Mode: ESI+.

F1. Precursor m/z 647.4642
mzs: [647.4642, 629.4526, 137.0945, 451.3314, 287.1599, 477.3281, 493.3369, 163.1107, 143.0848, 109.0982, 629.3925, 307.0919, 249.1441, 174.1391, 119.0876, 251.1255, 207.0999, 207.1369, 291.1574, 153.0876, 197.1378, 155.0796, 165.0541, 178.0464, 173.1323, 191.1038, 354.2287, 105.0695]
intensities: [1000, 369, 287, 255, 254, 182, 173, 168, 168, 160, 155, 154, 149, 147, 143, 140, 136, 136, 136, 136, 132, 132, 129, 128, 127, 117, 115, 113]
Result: Neutral losses: H2O to 629.4526. Fragments with one fitting formula: 173.1323 C13H17+, 143.0848 C11H11+, 105.0695 C8H9+. Formula: undetermined. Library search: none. RT 948 s.

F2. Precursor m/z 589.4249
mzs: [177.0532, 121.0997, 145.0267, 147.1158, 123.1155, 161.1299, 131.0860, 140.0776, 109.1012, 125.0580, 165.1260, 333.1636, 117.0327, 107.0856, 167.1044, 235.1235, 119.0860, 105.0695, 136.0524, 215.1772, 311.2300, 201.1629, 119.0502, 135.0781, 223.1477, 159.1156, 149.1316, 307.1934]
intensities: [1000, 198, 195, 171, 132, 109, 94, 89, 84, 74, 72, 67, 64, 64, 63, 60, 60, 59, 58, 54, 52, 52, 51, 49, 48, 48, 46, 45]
annotation: ["C10H9O3+", "C9H13+", "C9H5O2+", "C11H15+", "C9H15+", null, "C10H11+", null, "C8H13+", "C7H9O2+", "C11H17O+", null, "C8H5O+", "C8H11+", null, null, "C9H11+", "C8H9+", null, "C16H23+", null, "C15H21+", null, null, "C17H19+", "C12H15+", "C11H17+", null]
Result: Tentative composition C39H57O4+. Estimated probability 0.57. RT 949 s.

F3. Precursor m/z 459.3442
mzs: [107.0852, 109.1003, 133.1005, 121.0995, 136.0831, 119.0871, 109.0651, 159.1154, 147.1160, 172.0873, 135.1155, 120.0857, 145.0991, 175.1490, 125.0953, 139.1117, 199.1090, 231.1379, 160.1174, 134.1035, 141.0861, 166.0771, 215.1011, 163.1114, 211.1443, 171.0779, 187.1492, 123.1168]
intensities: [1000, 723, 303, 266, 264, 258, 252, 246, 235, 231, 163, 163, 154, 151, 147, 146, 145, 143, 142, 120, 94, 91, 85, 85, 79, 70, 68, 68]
annotation: ["C8H11+", "C8H13+", "C10H13+", "C9H13+", null, null, "C7H9O+", "C12H15+", "C11H15+", null, "C10H15+", null, null, "C13H19+", "C8H13O+", "C9H15O+", null, "C15H19O2+", null, null, null, null, null, "C11H15O+", null, null, null, "C9H15+"]
Result: Tentative composition C29H47O4+. The call may need more than this one scan. Estimated probability 0.60. RT 948 s.

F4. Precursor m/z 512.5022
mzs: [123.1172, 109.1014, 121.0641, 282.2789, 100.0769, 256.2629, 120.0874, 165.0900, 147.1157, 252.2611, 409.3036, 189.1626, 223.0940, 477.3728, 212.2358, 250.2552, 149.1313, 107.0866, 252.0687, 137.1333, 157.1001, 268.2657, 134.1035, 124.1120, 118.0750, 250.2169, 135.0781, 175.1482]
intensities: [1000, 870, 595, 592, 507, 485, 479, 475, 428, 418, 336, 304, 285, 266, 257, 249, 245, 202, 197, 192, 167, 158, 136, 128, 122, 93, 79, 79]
annotation: ["C9H15+", "C8H13+", "C8H9O+", "C18H36NO+", null, "C16H34NO+", null, null, "C11H15+", null, null, "C14H21+", null, null, "C14H30N+", null, "C11H17+", "C8H11+", null, "C10H17+", null, null, null, "C8H14N+", null, "C16H28NO+", null, "C13H19+"]
Result: Tentative composition C32H66NO3+. Estimated probability 0.57. RT 946 s.

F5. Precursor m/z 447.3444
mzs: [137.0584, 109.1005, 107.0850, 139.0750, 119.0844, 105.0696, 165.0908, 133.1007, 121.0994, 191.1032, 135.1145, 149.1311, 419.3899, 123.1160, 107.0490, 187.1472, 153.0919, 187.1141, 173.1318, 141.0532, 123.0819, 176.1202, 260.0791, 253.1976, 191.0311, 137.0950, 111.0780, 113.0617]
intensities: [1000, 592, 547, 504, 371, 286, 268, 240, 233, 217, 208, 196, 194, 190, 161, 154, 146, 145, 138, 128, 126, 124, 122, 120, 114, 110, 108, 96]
annotation: ["C8H9O2+", "C8H13+", "C8H11+", "C8H11O2+", "C9H11+", "C8H9+", "C10H13O2+", "C10H13+", "C9H13+", null, null, "C11H17+", null, "C9H15+", "C7H7O+", "C14H19+", "C9H13O2+", null, "C13H17+", "C7H9O3+", null, null, null, null, null, "C9H13O+", null, null]
Result: Tentative composition C28H47O4+. The call may need more than this one scan. Estimated probability 0.68. RT 951 s.
Ranked candidates for C28H46O4 [M+H]+: 13'-Carboxy-gamma-tocopherol, Cc1c(O)cc2c(c1C)OC(C)(CCCC(C)CCCC(C)CCCC(C)C(=O)O)CC2: 0.35; CC1=C(C)C(=O)C(CCC(C)CCCC(C)CCCC(C)CCCC(C)C(=O)O)=CC1=O: 0.04; other: 0.61

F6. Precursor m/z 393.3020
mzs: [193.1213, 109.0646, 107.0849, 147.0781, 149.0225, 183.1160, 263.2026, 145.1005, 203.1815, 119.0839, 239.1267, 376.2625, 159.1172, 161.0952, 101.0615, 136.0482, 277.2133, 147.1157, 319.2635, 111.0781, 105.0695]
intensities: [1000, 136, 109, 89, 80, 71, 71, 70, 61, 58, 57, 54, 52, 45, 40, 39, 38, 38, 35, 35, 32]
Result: Fragments with one fitting formula: 159.1172 C12H15+, 145.1005 C11H13+, 107.0849 C8H11+. Ranked ion formulas (unconfirmed): C24H41O4+ (75% of fragment height). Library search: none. RT 957 s.

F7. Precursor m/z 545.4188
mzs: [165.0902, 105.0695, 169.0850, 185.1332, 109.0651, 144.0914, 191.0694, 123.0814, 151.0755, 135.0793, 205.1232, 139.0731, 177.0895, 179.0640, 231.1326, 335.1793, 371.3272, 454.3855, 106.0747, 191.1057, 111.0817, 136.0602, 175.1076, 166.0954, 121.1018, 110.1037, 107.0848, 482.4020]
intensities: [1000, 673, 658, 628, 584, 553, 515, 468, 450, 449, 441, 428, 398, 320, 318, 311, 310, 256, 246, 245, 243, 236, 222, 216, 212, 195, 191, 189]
annotation: ["C10H13O2+", "C8H9+", "C9H13O3+", "C14H17+", "C7H9O+", null, "C11H11O3+", "C8H11O+", "C9H11O2+", "C9H11O+", "C13H17O2+", null, "C11H13O2+", null, null, null, "C26H43O+", null, null, "C12H15O2+", null, null, null, null, "C9H13+", null, "C8H11+", null]
Result: Tentative composition C34H57O5+. Estimated probability 0.63. RT 945 s.

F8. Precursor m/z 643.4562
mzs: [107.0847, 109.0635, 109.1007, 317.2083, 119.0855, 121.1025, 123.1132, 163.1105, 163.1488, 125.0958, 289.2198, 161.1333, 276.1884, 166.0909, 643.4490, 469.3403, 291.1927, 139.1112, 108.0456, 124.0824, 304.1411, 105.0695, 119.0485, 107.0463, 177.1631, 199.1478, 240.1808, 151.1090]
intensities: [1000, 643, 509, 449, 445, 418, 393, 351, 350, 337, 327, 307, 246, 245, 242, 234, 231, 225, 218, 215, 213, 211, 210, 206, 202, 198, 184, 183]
annotation: ["C8H11+", "C7H9O+", "C8H13+", "C20H29O3+", "C9H11+", null, null, "C11H15O+", "C12H19+", "C8H13O+", null, "C12H17+", null, null, "C39H63O7+ (precursor)", null, "C18H27O3+", "C9H15O+", null, null, null, "C8H9+", "C8H7O+", null, "C13H21+", "C15H19+", null, null]
Result: Tentative composition C39H63O7+. Estimated probability 0.57. RT 941 s.

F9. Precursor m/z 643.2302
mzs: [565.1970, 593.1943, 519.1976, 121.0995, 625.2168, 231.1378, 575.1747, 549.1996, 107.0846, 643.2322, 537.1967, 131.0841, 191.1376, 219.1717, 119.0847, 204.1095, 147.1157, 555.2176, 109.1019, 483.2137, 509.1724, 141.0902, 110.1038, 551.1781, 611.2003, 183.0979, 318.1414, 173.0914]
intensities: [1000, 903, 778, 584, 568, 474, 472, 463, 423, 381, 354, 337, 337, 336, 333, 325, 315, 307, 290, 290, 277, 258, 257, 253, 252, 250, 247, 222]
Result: Neutral losses: H2O to 625.2168, CH4O to 611.2003. Fragments with one fitting formula: 109.1019 C8H13+. Ranked ion formulas (unconfirmed): C35H35N2O10+ (100% of fragment height). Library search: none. RT 954 s.

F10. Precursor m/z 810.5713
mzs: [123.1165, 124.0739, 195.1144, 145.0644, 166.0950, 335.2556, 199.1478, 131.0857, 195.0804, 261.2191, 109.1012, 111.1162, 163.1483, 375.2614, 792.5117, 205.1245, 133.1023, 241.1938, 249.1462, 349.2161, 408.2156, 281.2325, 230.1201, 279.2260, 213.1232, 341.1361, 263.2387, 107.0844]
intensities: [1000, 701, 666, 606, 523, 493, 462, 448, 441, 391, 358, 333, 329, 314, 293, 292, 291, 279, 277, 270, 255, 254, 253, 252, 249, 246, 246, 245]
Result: Fragments with one fitting formula: 163.1483 C12H19+, 131.0857 C10H11+, 123.1165 C9H15+, 111.1162 C8H15+, 109.1012 C8H13+. Formula: undetermined. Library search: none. RT 957 s.

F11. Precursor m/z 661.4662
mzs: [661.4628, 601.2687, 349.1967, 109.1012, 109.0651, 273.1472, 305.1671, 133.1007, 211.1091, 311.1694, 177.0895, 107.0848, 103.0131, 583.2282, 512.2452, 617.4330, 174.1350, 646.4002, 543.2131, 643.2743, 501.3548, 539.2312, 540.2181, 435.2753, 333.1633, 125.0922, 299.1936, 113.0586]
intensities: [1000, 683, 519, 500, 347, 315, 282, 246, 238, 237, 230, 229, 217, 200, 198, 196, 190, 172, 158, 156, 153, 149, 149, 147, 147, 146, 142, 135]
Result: Fragments with one fitting formula: 133.1007 C10H13+, 109.1012 C8H13+. Formula: undetermined. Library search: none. RT 949 s.

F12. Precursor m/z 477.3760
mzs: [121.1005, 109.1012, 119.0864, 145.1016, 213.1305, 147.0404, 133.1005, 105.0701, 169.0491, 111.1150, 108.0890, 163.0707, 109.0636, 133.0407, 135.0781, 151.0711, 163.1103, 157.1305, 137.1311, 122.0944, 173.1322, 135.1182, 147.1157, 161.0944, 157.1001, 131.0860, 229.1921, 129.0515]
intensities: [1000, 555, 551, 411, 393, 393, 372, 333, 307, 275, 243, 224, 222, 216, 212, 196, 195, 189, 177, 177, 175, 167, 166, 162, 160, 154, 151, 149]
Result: Fragments with one fitting formula: 173.1322 C13H17+, 145.1016 C11H13+, 133.1005 C10H13+, 131.0860 C10H11+, 121.1005 C9H13+, 111.1150 C8H15+, 109.1012 C8H13+, 105.0701 C8H9+. Formula: undetermined. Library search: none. RT 952 s.

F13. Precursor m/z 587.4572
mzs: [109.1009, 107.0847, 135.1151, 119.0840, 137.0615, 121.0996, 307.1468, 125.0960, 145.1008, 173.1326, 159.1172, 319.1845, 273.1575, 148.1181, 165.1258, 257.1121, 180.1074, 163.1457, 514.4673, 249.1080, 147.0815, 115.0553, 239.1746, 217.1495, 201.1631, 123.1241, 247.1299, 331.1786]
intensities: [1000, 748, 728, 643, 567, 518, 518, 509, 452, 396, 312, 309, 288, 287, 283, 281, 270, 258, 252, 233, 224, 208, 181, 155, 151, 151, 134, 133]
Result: Fragments with one fitting formula: 173.1326 C13H17+, 159.1172 C12H15+, 145.1008 C11H13+, 109.1009 C8H13+. Formula: undetermined. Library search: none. RT 956 s.

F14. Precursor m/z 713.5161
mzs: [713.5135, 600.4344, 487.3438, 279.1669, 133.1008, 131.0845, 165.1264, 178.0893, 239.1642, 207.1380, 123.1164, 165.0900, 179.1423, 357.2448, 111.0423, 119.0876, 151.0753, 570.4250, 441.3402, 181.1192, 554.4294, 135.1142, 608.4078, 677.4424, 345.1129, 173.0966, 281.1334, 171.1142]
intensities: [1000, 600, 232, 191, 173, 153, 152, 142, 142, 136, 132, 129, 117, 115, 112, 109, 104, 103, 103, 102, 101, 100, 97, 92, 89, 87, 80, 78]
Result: Fragments with one fitting formula: 133.1008 C10H13+, 123.1164 C9H15+. Formula: undetermined. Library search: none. RT 943 s.

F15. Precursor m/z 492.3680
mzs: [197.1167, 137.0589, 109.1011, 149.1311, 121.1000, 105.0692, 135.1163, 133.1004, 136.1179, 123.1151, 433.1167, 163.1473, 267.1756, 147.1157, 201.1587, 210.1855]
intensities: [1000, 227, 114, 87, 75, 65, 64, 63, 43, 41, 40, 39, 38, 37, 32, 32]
annotation: ["C11H17O3+", "C8H9O2+", "C8H13+", "C11H17+", "C9H13+", "C8H9+", "C10H15+", "C10H13+", null, "C9H15+", null, null, null, null, null, null]
Result: Tentative composition C29H50NO5+. Estimated probability 0.82. RT 943 s.

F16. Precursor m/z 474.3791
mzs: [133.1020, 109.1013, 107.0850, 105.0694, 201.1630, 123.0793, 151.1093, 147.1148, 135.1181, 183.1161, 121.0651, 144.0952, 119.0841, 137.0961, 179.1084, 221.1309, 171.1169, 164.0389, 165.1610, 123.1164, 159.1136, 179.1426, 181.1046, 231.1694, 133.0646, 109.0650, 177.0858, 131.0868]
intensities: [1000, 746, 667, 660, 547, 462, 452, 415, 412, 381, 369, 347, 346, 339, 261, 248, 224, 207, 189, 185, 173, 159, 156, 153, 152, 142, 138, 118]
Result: Fragments with one fitting formula: 171.1169 C13H15+, 123.1164 C9H15+, 109.1013 C8H13+, 107.0850 C8H11+, 105.0694 C8H9+. Formula: undetermined. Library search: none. RT 951 s.

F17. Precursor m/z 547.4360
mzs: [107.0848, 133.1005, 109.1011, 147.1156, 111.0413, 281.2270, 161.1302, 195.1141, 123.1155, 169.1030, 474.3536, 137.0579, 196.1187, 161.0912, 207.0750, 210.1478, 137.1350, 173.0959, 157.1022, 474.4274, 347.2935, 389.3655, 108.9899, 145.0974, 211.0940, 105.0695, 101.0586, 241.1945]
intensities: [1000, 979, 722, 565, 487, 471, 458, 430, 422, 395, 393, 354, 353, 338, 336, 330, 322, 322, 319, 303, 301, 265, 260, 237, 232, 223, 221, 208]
annotation: ["C8H11+", "C10H13+", "C8H13+", "C11H15+", null, "C21H29+", null, null, "C9H15+", null, null, "C8H9O2+", null, null, null, null, null, "C12H13O+", null, null, "C23H39O2+", null, null, null, "C11H15O4+", "C8H9+", "C5H9O2+", "C18H25+"]
Result: Tentative composition C34H59O5+. Estimated probability 0.79. RT 955 s.

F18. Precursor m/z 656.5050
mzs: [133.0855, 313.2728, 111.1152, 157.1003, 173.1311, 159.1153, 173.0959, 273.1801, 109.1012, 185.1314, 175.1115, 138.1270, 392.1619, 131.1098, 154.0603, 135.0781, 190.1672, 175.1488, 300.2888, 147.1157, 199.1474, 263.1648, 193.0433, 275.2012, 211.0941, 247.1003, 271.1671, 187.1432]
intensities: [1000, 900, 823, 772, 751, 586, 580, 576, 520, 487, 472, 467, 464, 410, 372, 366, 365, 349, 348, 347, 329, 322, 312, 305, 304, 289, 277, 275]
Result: Fragments with one fitting formula: 138.1270 C9H16N+, 111.1152 C8H15+, 109.1012 C8H13+. Formula: undetermined. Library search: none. RT 954 s.

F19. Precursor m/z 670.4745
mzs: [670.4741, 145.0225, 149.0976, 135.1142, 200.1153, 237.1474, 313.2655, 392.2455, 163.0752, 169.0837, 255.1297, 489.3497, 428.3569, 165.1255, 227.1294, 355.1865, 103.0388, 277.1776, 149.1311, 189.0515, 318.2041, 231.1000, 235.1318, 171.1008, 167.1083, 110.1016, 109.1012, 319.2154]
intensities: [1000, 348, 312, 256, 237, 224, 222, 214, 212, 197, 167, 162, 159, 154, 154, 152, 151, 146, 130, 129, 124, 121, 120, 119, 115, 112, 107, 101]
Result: Fragments with one fitting formula: 109.1012 C8H13+, 103.0388 C4H7O3+. Formula: undetermined. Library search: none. RT 950 s.

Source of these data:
Source: Oldenlandia diffusa
Acquired on: 6545 Q-TOF LC/MS
Study design: Herbal medicine extract of Oldenlandia diffusa (BHSSC) was prepared with 50% ethanol and profiled by LC-Q-TOF in positive ion mode. Five replicate data-dependent acquisition runs are provided with no comparison groups.
Preparation in this study: 50% ethanol extract; LC-Q-TOF (Agilent 6545), positive ion mode, data-dependent acquisition.
Extract: 50% ethanol
Material: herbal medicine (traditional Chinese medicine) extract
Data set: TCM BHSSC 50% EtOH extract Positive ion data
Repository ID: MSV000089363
